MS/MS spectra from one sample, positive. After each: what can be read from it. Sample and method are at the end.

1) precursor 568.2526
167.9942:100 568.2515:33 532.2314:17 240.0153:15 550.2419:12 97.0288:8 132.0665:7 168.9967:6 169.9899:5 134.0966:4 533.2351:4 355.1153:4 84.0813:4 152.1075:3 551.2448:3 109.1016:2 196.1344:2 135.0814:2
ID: By mass alone: 132.0665 C5H10NO3+, 97.0288 C5H5O2+. No formula scored well. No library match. RT = 8.9 min

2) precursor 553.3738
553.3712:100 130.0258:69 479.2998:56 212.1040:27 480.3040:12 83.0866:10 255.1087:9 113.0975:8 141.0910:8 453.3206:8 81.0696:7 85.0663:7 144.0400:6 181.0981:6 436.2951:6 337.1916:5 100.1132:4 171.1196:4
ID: By mass alone: 100.1132 C6H14N+, 83.0866 C6H11+. No formula scored well. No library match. RT = 8.9 min

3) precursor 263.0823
140.0502:100[C10H6N+] 167.0610:91[C11H7N2+ loss of C5H4O2] 185.0713:84 213.0648:28 186.0760:8 168.0645:7 214.0681:6 141.0529:6 79.0214:5
ID: Tentatively furan-2-yl(9H-pyrido[3,4-b]indol-1-yl)methanone, O=C(c1ccco1)c1nccc2c1[nH]c1ccccc12 (C16H10N2O2, [M+H]+). RT = 8.9 min.
Structure candidates for C16H10N2O2 [M+H]+, most likely first: furan-2-yl(9H-pyrido[3,4-b]indol-1-yl)methanone, O=C(c1ccco1)c1nccc2c1[nH]c1ccccc12 64%; furan-2-yl(pyrrolo[1,2-a]quinoxalin-4-yl)methanone, O=C(c1ccco1)c1nc2ccccc2n2cccc12 3%; not listed 33%

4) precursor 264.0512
97.0651:100[C6H9O+] 222.0410:77[C11H12NS2+ loss of C2H2O] 167.9947:46[C7H6NS2+ loss of C6H8O] 264.0503:22[precursor] 223.0432:13 166.9872:10[C7H5NS2+•] 135.0139:9 79.0554:9[C6H7+] 179.9946:5[C8H6NS2+ loss of C5H8O] 224.0381:5 109.0119:5[C6H5S+] 55.0553:4[C4H7+] 43.0185:4 98.0688:3 122.0072:3
ID: Ion C13H14NOS2+, likely [M+H]+ of C13H13NOS2; structure open. Class: Benzothiazoles. RT = 9.0 min

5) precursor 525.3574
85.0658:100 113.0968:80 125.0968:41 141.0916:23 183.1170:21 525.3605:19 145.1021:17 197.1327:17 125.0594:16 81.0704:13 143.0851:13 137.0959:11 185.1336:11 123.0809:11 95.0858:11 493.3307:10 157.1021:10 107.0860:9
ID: By mass alone: 157.1021 C12H13+, 145.1021 C11H13+, 141.0916 C8H13O2+, 125.0968 C8H13O+, 123.0809 C8H11O+, 113.0968 C7H13O+, 107.0860 C8H11+, 95.0858 C7H11+, 85.0658 C5H9O+, 81.0704 C6H9+. No formula scored well. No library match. RT = 9.0 min

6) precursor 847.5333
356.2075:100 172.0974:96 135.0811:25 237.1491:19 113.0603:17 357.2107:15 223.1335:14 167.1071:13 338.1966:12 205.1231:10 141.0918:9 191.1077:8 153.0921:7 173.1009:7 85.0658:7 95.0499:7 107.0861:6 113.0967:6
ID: By mass alone: 153.0921 C9H13O2+, 141.0918 C8H13O2+, 135.0811 C9H11O+, 113.0967 C7H13O+, 113.0603 C6H9O2+, 107.0861 C8H11+, 95.0499 C6H7O+, 85.0658 C5H9O+. No formula scored well. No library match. RT = 9.0 min

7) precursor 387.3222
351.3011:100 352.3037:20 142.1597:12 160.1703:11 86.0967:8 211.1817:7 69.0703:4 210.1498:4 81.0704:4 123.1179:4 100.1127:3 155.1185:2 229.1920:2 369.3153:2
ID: Ion C21H43N2O4+, likely [M+H]+ of C21H42N2O4; structure open. RT = 9.0 min

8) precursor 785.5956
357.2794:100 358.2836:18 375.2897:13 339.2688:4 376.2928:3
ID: The ion is C48H81O8+. RT = 9.1 min

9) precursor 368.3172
106.0871:100[C4H12NO2+] 88.0761:51[C4H10NO+] 368.3170:14[precursor] 209.1360:6 70.0657:5[C4H8N+] 67.0548:4 81.0712:4 139.1139:3 91.0566:3 165.0715:3
ID: A weak lead: FA 18:2 amide of diethanolamine, C22H41NO3, [M+H]+. RT = 9.2 min

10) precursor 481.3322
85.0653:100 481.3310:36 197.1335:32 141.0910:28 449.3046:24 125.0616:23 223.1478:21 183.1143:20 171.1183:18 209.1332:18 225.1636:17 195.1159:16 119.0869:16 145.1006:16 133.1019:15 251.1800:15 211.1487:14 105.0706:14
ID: By mass alone: 171.1183 C13H15+, 133.1019 C10H13+, 105.0706 C8H9+, 85.0653 C5H9O+. No formula scored well. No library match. RT = 9.2 min

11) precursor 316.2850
88.0763:100[C4H10NO+] 255.2324:58[C16H31O2+ loss of C2H7NO] 316.2845:46[precursor] 106.0871:33[C4H12NO2+] 256.2357:10 70.0662:6[C4H8N+] 89.0792:5 95.0860:2
ID: Ion C18H38NO3+, likely [M+H]+ of C18H37NO3; structure open. RT = 9.3 min.
Structure candidates for C18H37NO3 [M+H]+, most likely first: N,N-bis(2-hydroxyethyl)tetradecanamide, CCCCCCCCCCCCCC(=O)N(CCO)CCO 30%; not listed 70%

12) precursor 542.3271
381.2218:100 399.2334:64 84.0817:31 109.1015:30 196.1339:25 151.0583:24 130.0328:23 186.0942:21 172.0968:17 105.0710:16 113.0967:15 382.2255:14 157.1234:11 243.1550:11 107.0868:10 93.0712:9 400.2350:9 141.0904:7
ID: By mass alone: 157.1234 C9H17O2+, 113.0967 C7H13O+, 109.1015 C8H13+, 105.0710 C8H9+, 84.0817 C5H10N+. Possible markers: 84.0817 (lysine or pipecolate immonium). No formula scored well. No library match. RT = 9.3 min

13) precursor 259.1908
101.0606:100[C5H9O2+] 147.0661:80[C6H11O4+] 129.0560:64[C6H9O3+] 111.0453:30[C6H7O2+] 83.0500:14[C5H7O+] 55.0557:11 71.0861:8[C5H11+] 130.0609:6 57.0705:5[C4H9+] 130.0354:4
ID: [M+H]+ of C14H26O4; probably Mono(2-ethylhexyl) adipate, CCCCC(CC)COC(=O)CCCCC(=O)O or a near isomer. RT = 9.3 min.
Structure candidates for C14H26O4 [M+H]+, most likely first: Mono(2-ethylhexyl) adipate, CCCCC(CC)COC(=O)CCCCC(=O)O 40%; Diisobutyl adipate, CC(C)COC(=O)CCCCC(=O)OCC(C)C 4%; not listed 56%

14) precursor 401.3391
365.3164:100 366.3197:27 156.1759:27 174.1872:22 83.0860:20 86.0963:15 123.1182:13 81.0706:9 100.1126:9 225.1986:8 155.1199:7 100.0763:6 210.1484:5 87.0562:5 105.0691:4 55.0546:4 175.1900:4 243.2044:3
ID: By mass alone: 156.1759 C10H22N+, 100.1126 C6H14N+, 100.0763 C5H10NO+, 87.0562 C3H7N2O+, 86.0963 C5H12N+, 83.0860 C6H11+, 81.0706 C6H9+. No formula scored well. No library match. RT = 9.3 min

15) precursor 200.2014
200.2017:100[precursor] 88.0764:21[C4H10NO+] 102.0923:14[C5H12NO+ loss of C7H14] 116.1085:3[C6H14NO+ loss of C6H12] 100.0753:2 74.0613:2[C3H8NO+] 83.0868:1[C6H11+] 95.0869:1[C7H11+] 57.0703:1[C4H9+] 130.1217:1 144.1401:1
ID: [M+H]+ of C12H25NO; probably Dodecanamide, CCCCCCCCCCCC(N)=O or a near isomer. RT = 9.3 min.
Structure candidates for C12H25NO [M+H]+, most likely first: Dodecanamide, CCCCCCCCCCCC(N)=O 82%; not listed 18%

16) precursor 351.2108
172.1165:100[C9H18NS+] 309.2006:47[C17H29N2OS+ loss of C2H2O] 156.1385:42[C9H18NO+] 116.0535:38[C5H10NS+] 351.2127:30[precursor] 57.0711:17[C4H9+] 123.0261:6[C7H7S+] 292.1769:5 79.0223:5[C2H7OS+] 135.0282:5 310.2040:5 173.1178:5 323.2160:3
ID: Ion C19H31N2O2S+, likely [M+H]+ of C19H30N2O2S; structure open. RT = 9.3 min

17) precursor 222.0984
116.0535:100[C5H10NS+] 172.1164:27[C9H18NS+ loss of H2OS] 57.0708:10[C4H9+] 128.1446:5[C8H18N+ loss of CH2OS2] 59.9906:4 91.0563:3 222.0965:3 89.0398:3 117.0565:3 204.0829:2
ID: Tentatively hydroxy N,N-dibutylcarbamodithioate, CCCCN(CCCC)C(=S)SO (C9H19NOS2, [M+H]+). RT = 9.4 min.
Structure candidates for C9H19NOS2 [M+H]+, most likely first: hydroxy N,N-dibutylcarbamodithioate, CCCCN(CCCC)C(=S)SO 59%; not listed 41%

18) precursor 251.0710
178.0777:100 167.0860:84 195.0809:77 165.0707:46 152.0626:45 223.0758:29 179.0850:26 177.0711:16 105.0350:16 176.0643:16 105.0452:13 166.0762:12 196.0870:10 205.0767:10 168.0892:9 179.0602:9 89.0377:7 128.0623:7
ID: Neutral losses: CO to 223.0758, C2H2O3 to 177.0711, C3H2O3 to 165.0707. By mass alone: 105.0452 C6H5N2+. No formula scored well. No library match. RT = 9.4 min

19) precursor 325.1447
178.0784:100[C14H10+•] 223.0759:98[C15H11O2+] 179.0861:72[C14H11+] 251.1078:67[C17H15O2+ loss of C3H6O2] 233.0602:61 167.0854:59 251.0702:57 177.0695:53 115.0334:51 88.0218:33 165.0705:30[C13H9+] 152.0633:26[C12H8+•] 197.1116:21 195.0809:19[C14H11O+] 105.0345:17[C7H5O+] 166.0778:15[C13H10+•] 176.0647:14 205.0696:13
ID: Ion C20H21O4+, likely [M+H]+ of C20H20O4; structure open. A better scan would help confirm this. RT = 9.5 min

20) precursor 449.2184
301.2015:100[C16H29O5+] 101.0609:21[C5H9O2+] 111.0459:16 302.2052:13 449.2198:11[precursor] 129.0563:8[C6H9O3+] 215.1297:7[C11H19O4+] 147.0665:7[C6H11O4+] 83.0497:6[C5H7O+] 69.0707:5[C5H9+] 149.0259:4 119.0872:2
ID: Ion formula probably C24H33O8+. The call may need more than this one scan. RT = 9.6 min

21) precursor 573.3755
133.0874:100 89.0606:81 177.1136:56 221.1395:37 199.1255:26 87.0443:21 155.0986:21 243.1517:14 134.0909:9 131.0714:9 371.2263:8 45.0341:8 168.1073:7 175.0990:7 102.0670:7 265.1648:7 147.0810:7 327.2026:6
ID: By mass alone: 131.0714 C6H11O3+, 102.0670 C3H8N3O+, 89.0606 C4H9O2+, 87.0443 C4H7O2+, 45.0341 C2H5O+. Possible markers: 89.0606 (polyethylene glycol unit). No formula scored well. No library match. RT = 9.6 min

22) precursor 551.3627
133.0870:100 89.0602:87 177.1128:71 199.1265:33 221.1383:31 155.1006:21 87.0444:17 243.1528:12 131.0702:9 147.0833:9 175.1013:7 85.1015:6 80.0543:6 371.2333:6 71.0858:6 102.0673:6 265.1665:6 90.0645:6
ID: By mass alone: 133.0870 C6H13O3+, 89.0602 C4H9O2+, 87.0444 C4H7O2+, 85.1015 C6H13+, 71.0858 C5H11+. Possible markers: 133.0870 (polyethylene glycol unit), 89.0602 (polyethylene glycol unit). No formula scored well. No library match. RT = 9.6 min

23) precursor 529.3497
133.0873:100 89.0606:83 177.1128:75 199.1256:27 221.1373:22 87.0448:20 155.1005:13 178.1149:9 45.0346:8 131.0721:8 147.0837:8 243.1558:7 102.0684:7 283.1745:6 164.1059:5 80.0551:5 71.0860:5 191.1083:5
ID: By mass alone: 133.0873 C6H13O3+, 89.0606 C4H9O2+, 87.0448 C4H7O2+. Possible markers: 133.0873 (polyethylene glycol unit), 89.0606 (polyethylene glycol unit). No formula scored well. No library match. RT = 9.6 min

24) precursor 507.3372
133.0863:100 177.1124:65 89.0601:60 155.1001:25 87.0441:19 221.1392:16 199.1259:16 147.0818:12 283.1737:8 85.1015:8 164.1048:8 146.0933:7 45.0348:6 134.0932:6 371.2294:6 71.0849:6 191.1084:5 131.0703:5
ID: By mass alone: 146.0933 C5H12N3O2+, 133.0863 C6H13O3+, 89.0601 C4H9O2+, 87.0441 C4H7O2+, 85.1015 C6H13+. Possible markers: 133.0863 (polyethylene glycol unit), 89.0601 (polyethylene glycol unit). No formula scored well. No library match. RT = 9.6 min

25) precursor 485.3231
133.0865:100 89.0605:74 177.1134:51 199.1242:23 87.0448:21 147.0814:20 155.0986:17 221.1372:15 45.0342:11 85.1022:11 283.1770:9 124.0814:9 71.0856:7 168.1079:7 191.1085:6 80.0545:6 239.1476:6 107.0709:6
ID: By mass alone: 133.0865 C6H13O3+, 107.0709 C4H11O3+, 89.0605 C4H9O2+, 87.0448 C4H7O2+, 85.1022 C6H13+, 71.0856 C5H11+, 45.0342 C2H5O+. Possible markers: 133.0865 (polyethylene glycol unit), 89.0605 (polyethylene glycol unit). Candidate ion formulas, none certain: C25H45N2O7+ 0.47. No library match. RT = 9.6 min

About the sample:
Source: Streptomyces sp. BRA-346
MS platform: ESI-qQTOF Impact II
Study design: Streptomyces sp. BRA-346 was grown in A1 medium with chemical elicitors (ampicillin, sodium butyrate, procaine) or without, to test effects on secondary metabolism, especially epoxyketone peptides. Ethyl acetate extracts were profiled by UPLC-MS/MS with blank medium and DMSO controls.
This injection: method: positive mode UPLC-MS/MS; extract: ethyl acetate crude extract; dose: 100 uM; treatment: procaine
Title: Streptomyces sp. BRA-346 ChemicalElicitation Sup
Tags: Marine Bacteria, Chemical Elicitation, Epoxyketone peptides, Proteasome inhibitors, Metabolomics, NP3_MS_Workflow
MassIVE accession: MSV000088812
